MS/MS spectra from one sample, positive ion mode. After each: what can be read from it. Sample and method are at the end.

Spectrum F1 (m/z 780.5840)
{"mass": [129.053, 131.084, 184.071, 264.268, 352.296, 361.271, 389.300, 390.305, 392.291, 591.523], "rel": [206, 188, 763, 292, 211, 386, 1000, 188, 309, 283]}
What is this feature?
Tentative composition C45H83NO7P+. (p = 0.74). Retention time: 865 s.
Peak assignments: 129.053 C6H9O3+; 131.084 C10H11+; 264.268 C18H34N+; 361.271 C23H37O3+

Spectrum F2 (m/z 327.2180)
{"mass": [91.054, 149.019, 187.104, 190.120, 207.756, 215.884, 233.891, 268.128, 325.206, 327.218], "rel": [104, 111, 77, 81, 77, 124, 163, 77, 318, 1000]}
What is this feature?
Small ions: 91.054 C7H7+. Commonly read as 91.054 (benzyl or tropylium), though other structures fit. No formula scored well. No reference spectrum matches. Retention time: 869 s.

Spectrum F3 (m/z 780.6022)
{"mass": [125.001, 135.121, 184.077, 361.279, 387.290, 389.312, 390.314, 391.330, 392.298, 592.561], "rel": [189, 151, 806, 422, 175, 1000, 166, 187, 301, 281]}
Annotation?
No formula scored well. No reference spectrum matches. Retention time: 875 s.

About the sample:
MS platform: maXis
Sample: method: aqueous extract, maXis; run type: blank
Study: Human dataset
